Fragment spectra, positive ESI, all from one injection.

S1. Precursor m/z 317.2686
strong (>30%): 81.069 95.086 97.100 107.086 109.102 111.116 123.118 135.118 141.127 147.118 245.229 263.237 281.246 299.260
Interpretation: Mass differences fit 2 H2O to 281.246, 3 H2O to 263.237. Composition C18H37O4+; not identified further. RT 647 s.

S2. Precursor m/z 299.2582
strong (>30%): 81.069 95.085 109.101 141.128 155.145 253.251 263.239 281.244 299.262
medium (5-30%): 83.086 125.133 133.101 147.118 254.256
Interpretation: Mass differences fit CH2O2 to 253.251. Small ions: 109.101 C8H13+, 95.085 C7H11+, 81.069 C6H9+. RT 647 s.

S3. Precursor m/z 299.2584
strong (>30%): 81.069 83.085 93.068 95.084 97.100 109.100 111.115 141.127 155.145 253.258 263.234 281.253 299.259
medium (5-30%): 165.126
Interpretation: Tentative composition C18H35O3+. Much of the strong signal is not assigned to this ion. RT 648 s.

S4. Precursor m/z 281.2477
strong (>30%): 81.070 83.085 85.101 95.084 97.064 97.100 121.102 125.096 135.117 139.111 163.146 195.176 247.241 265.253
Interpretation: Composition C18H33O2+; not identified further. Possibly formed in the source. RT 648 s.

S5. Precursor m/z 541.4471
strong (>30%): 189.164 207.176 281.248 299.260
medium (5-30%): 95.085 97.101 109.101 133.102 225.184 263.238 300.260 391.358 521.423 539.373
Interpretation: Likely formula C32H60O6 ([M+H]+, ion C32H61O6+). RT 648 s.

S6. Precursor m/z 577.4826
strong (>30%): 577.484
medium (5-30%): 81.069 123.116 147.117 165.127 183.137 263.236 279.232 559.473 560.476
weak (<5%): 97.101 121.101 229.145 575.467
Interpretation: Mass differences fit H2O to 559.473. Tentative composition C36H65O5+. RT 649 s.

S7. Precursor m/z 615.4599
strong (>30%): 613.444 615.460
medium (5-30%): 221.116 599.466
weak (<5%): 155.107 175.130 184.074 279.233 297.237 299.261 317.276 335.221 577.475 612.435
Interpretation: Tentative composition C36H64NaO6+. A better scan would help confirm this. RT 649 s.

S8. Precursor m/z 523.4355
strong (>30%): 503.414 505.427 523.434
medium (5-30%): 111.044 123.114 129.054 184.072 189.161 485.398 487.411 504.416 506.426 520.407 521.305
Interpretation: Small ions: 129.054 C6H9O3+, 111.044 C6H7O2+. RT 651 s.

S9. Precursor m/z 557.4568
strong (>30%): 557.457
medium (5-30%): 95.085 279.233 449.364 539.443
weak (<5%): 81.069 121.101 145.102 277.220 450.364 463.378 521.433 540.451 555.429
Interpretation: Tentative composition C36H61O4+. RT 652 s.

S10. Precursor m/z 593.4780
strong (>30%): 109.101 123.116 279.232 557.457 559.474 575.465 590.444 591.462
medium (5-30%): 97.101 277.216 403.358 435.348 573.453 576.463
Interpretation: Mass differences fit 2 H2O to 557.457. Composition C36H65O6+; not identified further. RT 652 s.

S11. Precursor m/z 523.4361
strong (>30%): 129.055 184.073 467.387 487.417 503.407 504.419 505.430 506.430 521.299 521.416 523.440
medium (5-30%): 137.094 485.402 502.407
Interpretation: Small ions: 129.055 C6H9O3+. RT 652 s.

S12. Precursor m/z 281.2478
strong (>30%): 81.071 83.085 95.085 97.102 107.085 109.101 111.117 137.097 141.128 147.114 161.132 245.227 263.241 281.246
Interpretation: Mass differences fit 2 H2O to 245.227. Composition C18H33O2+; not identified further. RT 652 s.

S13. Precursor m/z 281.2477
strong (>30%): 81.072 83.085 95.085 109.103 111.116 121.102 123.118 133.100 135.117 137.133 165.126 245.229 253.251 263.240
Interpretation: Composition C18H33O2+; not identified further. RT 653 s.

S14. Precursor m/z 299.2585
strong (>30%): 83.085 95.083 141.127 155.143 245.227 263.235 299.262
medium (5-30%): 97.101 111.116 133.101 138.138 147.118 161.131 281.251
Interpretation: Mass differences fit 3 H2O to 245.227. Small ions: 111.116 C8H15+, 97.101 C7H13+. RT 653 s.

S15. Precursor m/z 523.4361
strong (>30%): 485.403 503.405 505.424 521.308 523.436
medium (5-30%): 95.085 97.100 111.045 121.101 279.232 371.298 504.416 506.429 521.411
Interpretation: Mass differences fit H2O to 505.424. Tentative composition C32H59O5+. A better scan would help confirm this. RT 653 s.

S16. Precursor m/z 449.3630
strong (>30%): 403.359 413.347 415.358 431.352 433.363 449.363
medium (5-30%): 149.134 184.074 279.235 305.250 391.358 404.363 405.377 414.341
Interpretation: Mass differences fit H2O to 431.352. Tentative composition C28H49O4+. RT 654 s.

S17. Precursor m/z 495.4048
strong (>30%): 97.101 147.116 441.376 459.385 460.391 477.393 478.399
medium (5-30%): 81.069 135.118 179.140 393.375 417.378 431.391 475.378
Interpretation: Mass differences fit H2O to 477.393. Tentative composition C30H55O5+. RT 654 s.

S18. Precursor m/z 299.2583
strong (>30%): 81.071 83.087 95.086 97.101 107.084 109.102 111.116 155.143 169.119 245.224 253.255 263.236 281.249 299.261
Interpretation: Mass differences fit 2 H2O to 263.236. Small ions: 155.143 C10H19O+, 97.101 C7H13+, 95.086 C7H11+. RT 654 s.

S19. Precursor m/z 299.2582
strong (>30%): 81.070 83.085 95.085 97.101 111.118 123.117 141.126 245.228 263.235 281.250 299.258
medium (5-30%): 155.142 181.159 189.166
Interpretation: Composition C18H35O3+; not identified further. RT 655 s.

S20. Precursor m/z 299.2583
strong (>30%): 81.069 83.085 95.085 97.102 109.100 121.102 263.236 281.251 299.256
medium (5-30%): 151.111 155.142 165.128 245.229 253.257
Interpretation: Composition C18H35O3+; not identified further. A better scan would help confirm this. RT 656 s.

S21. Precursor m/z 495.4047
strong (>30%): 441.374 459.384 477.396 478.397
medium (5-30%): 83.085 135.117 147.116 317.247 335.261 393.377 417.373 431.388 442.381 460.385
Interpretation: Mass differences fit 2 H2O to 459.384, 3 H2O to 441.374, CH2O2 + H2O to 431.388. Tentative composition C30H55O5+. RT 656 s.

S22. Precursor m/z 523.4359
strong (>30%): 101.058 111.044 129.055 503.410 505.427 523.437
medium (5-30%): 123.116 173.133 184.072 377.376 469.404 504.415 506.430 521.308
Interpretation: Mass differences fit 3 H2O to 469.404. Tentative composition C32H59O5+. A better scan would help confirm this. RT 657 s.

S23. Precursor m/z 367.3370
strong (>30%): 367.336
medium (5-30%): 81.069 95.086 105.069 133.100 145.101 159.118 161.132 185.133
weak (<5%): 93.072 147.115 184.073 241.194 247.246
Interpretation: Tentative composition C27H43+. Class: Steroids and steroid derivatives. RT 657 s.
Ranked candidates: 22R-hydroxycholesterol (LMST01010086), CC(C)CCC(O)C(C)C1CCC2C3CC=C4CC(O)CCC4(C)C3CCC12C as [M+H-2H2O]+ 0.22; cholest-5-ene-3beta,24-diol, CC(C)C(O)CCC(C)C1CCC2C3CC=C4CC(O)CCC4(C)C3CCC12C as [M+H-2H2O]+ 0.09; CC(C)=CCCC(C)C1CCC2C3CC=C4C=CCCC4(C)C3CCC12C as [M+H]+ 0.05; 20S-Hydroxycholesterol, CC(C)CCCC(C)(O)C1CCC2C3CC=C4CC(O)CCC4(C)C3CCC21C as [M+H-2H2O]+ 0.04; CC(C)CCCC(C)C1CCC2C3C=CC4=CC=CCC4(C)C3CCC12C as [M+H]+ 0.03; other 0.57

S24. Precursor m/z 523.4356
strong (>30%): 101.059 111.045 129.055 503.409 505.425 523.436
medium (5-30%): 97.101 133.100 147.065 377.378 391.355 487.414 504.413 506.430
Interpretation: Mass differences fit H2O to 505.425, 2 H2O to 487.414, C6H10O4 to 377.378. Tentative composition C32H59O5+. A better scan would help confirm this. RT 657 s.

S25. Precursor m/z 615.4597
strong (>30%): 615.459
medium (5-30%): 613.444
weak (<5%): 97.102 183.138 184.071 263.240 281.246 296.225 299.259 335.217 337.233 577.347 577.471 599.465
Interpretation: Tentative composition C36H64NaO6+. RT 658 s.

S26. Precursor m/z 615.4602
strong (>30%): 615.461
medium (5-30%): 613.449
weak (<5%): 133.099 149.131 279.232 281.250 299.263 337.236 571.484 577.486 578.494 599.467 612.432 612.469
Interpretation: Tentative composition C36H64NaO6+. RT 659 s.

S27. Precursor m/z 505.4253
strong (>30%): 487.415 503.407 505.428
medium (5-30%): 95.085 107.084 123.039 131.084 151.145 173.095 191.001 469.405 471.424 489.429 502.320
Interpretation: Mass differences fit H2O to 487.415. Small ions: 95.085 C7H11+. RT 665 s.

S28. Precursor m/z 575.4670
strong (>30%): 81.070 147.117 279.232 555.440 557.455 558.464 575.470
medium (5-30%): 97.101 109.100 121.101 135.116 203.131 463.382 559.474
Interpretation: Mass differences fit H2O to 557.455. Small ions: 135.116 C10H15+, 121.101 C9H13+, 81.070 C6H9+. Formula candidates: C36H63O5+ (56% of fragment height). RT 666 s.

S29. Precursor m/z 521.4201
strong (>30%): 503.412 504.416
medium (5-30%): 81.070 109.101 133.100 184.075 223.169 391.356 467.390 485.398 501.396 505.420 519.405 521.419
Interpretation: Mass differences fit 2 H2O to 485.398. Tentative composition C32H57O5+. RT 667 s.

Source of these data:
Organism: Homo sapiens
Mass spectrometer: maXis 4G
Preparation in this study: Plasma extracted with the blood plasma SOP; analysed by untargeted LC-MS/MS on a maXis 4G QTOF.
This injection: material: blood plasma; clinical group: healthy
Study: Nobel twin study blood plasma
